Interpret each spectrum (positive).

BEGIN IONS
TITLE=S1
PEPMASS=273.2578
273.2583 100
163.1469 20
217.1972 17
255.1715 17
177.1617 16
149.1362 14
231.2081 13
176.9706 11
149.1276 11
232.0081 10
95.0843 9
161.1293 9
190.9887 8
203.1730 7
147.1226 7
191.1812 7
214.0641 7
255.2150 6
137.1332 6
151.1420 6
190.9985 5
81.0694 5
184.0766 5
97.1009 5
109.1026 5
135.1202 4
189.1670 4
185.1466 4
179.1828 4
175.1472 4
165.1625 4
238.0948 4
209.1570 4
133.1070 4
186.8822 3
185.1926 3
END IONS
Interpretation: Ion formula C20H33+; adduct and structure open. Retention time: 16.9 min.

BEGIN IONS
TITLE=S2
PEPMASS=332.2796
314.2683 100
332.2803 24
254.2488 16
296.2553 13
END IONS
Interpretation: C18H38NO4+; most likely C18H37NO4 as [M+H]+. No structure assigned. Confidence 0.72. Retention time: 16.9 min.
Peak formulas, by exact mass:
  m/z 254.2488 C16H32NO+ (C2H6O3 lost)
  m/z 314.2683 C18H36NO3+ (H2O lost)
  m/z 332.2803 precursor

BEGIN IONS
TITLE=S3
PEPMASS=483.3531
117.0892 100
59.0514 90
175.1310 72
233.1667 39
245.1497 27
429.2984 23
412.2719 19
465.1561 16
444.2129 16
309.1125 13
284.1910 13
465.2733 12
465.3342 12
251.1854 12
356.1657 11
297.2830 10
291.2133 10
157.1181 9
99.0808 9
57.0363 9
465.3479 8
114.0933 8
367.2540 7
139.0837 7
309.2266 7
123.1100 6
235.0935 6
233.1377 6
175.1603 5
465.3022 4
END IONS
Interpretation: Ion formula C24H51O9+; adduct and structure open. Much of the strong signal is not assigned to this ion. Retention time: 16.9 min.

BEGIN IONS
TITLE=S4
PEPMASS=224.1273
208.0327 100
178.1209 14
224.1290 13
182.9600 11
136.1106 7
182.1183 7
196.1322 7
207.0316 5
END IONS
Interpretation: Best ion formula, uncertain: C12H18NO3+. A better scan would help confirm this. Much of the strong signal is not assigned to this ion. Retention time: 16.9 min.

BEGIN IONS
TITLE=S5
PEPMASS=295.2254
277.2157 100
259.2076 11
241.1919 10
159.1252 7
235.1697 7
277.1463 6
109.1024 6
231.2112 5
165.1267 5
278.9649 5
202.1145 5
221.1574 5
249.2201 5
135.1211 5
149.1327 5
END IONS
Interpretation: C18H31O3+; most likely C18H30O3 as [M+H]+. No structure assigned. Confidence 0.84. Retention time: 17.0 min.
Peak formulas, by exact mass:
  m/z 109.1024 C8H13+
  m/z 149.1327 C11H17+
  m/z 231.2112 C17H27+ (CH2O2 + H2O lost)
  m/z 235.1697 C15H23O2+ (C3H8O lost)
  m/z 259.2076 C18H27O+ (2 H2O lost)
  m/z 277.2157 C18H29O2+ (H2O lost)

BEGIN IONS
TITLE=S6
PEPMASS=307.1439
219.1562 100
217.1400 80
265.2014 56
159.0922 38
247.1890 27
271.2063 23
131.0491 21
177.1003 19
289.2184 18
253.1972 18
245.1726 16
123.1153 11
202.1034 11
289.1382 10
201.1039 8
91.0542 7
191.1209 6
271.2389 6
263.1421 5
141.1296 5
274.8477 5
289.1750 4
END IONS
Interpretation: Best ion formula, uncertain: C19H19N2O2+. Much of the strong signal is not assigned to this ion. Retention time: 17.0 min.

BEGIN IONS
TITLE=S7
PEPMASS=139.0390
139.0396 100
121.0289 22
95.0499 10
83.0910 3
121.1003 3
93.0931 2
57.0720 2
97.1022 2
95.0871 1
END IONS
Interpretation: C7H7O3+; most likely C7H6O3 as [M+H]+. No structure assigned. A better scan would help confirm this. Confidence 0.80. Retention time: 17.0 min.
Peak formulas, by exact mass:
  m/z 95.0499 C6H7O+ (CO2 lost)
  m/z 121.0289 C7H5O2+ (H2O lost)
  m/z 139.0396 precursor

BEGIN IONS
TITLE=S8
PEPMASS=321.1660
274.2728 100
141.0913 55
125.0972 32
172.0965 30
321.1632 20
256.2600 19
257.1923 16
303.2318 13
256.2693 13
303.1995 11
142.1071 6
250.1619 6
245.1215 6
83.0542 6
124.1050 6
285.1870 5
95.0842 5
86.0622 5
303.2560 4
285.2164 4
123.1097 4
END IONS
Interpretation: Best ion formula, uncertain: C13H25N2O7+. Another ion of the same compound would help confirm this. Retention time: 17.1 min.

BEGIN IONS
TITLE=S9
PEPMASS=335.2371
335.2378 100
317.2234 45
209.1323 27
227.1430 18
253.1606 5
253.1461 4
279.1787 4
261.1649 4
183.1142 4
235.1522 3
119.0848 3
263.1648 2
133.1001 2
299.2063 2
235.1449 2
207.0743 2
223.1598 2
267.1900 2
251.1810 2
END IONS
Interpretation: Best ion formula, uncertain: C24H31O+. Possibly formed in the source. Confidence 0.85. Retention time: 17.1 min.
Peak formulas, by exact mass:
  m/z 119.0848 C9H11+
  m/z 209.1323 C16H17+
  m/z 227.1430 C16H19O+
  m/z 251.1810 C19H23+ (C5H8O lost)
  m/z 253.1606 C18H21O+ (C6H10 lost)
  m/z 261.1649 C20H21+ (C4H10O lost)
  m/z 335.2378 precursor

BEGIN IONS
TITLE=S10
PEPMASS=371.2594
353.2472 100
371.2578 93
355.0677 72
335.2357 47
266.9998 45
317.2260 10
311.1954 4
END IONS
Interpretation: [M+H-2H2O]+ of C24H38O5; probably 7-Ketodeoxycholic acid, CC(CCC(=O)O)C1CCC2C3C(=O)CC4CC(O)CCC4(C)C3CC(O)C12C or a near isomer. Likely class: Steroids and steroid derivatives. Confidence 0.73. Retention time: 17.1 min.
Ranked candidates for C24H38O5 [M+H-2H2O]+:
  7-Ketodeoxycholic acid, CC(CCC(=O)O)C1CCC2C3C(=O)CC4CC(O)CCC4(C)C3CC(O)C12C (0.30)
  none of these (0.70)
Peak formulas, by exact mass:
  m/z 317.2260 C24H29+ (3 H2O lost)
  m/z 335.2357 C24H31O+ (2 H2O lost)
  m/z 353.2472 C24H33O2+ (H2O lost)
  m/z 371.2578 precursor

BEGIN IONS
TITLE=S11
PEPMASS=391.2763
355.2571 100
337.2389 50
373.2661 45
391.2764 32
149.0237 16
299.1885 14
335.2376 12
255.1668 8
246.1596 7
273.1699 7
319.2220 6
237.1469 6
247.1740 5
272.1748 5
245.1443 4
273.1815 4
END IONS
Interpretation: Best ion formula, uncertain: C24H37O4+. The selected precursor is its M+2 isotope peak. Retention time: 17.1 min.

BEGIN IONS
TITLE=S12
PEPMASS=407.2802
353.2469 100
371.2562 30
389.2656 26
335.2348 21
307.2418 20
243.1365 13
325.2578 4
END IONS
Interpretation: [M+H]+ of C24H38O5; best candidate, uncertain: 3-alpha-7-beta-12-keto, CC(CCC(=O)O)C1CCC2C3C(O)CC4CC(O)CCC4(C)C3CC(=O)C12C. Likely class: Steroids and steroid derivatives. A better scan would help confirm this. Confidence 0.59. Retention time: 17.1 min.
Ranked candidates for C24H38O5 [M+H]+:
  3-alpha-7-beta-12-keto, CC(CCC(=O)O)C1CCC2C3C(O)CC4CC(O)CCC4(C)C3CC(=O)C12C (0.59)
  3alpha,12beta-Dihydroxy-11-oxo-5beta-cholan-24-oic Acid, CC(CCC(=O)O)C1CCC2C3CCC4CC(O)CCC4(C)C3C(=O)C(O)C12C (0.04)
  3alpha,9alpha-Dihydroxy-11-oxo-5beta-cholan-24-oic Acid, CC(CCC(=O)O)C1CCC2C3CCC4CC(O)CCC4(C)C3(O)C(=O)CC12C (0.03)
  CC(CCC(=O)O)C1CCC2C3C(O)C(=O)C4CC(O)CCC4(C)C3CCC12C (0.03)
  none of these (0.31)
Peak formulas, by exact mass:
  m/z 307.2418 C23H31+
  m/z 353.2469 C24H33O2+ (3 H2O lost)

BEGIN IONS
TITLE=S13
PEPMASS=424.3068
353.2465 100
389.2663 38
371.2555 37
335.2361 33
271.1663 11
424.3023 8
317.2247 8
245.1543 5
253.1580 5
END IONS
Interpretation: [M+NH4]+ of C24H38O5; best candidate, uncertain: 7-Ketodeoxycholic acid, CC(CCC(=O)O)C1CCC2C3C(=O)CC4CC(O)CCC4(C)C3CC(O)C12C. Confidence 0.64. Retention time: 17.1 min.
Ranked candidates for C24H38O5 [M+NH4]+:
  7-Ketodeoxycholic acid, CC(CCC(=O)O)C1CCC2C3C(=O)CC4CC(O)CCC4(C)C3CC(O)C12C (0.64)
  none of these (0.36)
Peak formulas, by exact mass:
  m/z 335.2361 C24H31O+ (H11NO4 lost)
  m/z 353.2465 C24H33O2+ (H9NO3 lost)

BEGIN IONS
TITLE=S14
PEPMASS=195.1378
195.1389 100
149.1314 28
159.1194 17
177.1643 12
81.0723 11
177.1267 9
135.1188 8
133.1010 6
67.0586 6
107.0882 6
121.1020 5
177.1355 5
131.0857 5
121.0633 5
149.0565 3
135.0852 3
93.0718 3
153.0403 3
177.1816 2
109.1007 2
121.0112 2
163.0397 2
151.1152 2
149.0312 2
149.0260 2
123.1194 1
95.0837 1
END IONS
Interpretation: Ion formula C12H19O2+; adduct and structure open. A better scan would help confirm this. Retention time: 17.1 min.

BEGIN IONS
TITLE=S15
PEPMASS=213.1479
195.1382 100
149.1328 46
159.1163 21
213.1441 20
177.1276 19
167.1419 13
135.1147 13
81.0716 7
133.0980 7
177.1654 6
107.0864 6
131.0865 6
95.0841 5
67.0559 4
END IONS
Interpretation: C12H21O3+; most likely C12H20O3 as [M+H]+. No structure assigned. Confidence 0.82. Retention time: 17.1 min.
Ranked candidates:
  Dodecanedioic acid, O=C(O)CCCCCCCCCCC(=O)O as [M+H-H2O]+ (0.17)
  oxacyclotridecane-2,9-dione, O=C1CCCCCCC(=O)OCCCC1 as [M+H]+ (0.05)
  none of these (0.78)
Peak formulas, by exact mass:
  m/z 107.0864 C8H11+
  m/z 131.0865 C10H11+ (C2H10O3 lost)
  m/z 149.1328 C11H17+ (CH2O2 + H2O lost)
  m/z 159.1163 C12H15+ (3 H2O lost)
  m/z 177.1276 C12H17O+ (2 H2O lost)
  m/z 195.1382 C12H19O2+ (H2O lost)

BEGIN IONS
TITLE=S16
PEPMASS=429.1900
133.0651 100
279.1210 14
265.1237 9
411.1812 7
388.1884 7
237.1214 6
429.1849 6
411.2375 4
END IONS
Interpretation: Best ion formula, uncertain: C24H29O7+. Confidence 0.83. Retention time: 17.4 min.
Peak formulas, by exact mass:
  m/z 133.0651 C9H9O+
  m/z 265.1237 C18H17O2+
  m/z 411.1812 C24H27O6+ (H2O lost)

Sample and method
Mass spectrometer: TripleTOF 5600
Preparation in this study: Cell-free supernatant lyophilized, extracted with cold acetone, resuspended in water:acetonitrile 95:5. Phenyl-Hexyl nanoLC, TripleTOF 5600+ ESI positive, data-dependent acquisition.
Material: culture medium
Treatment: 5.13 M NaCl
Run type: medium control
Method: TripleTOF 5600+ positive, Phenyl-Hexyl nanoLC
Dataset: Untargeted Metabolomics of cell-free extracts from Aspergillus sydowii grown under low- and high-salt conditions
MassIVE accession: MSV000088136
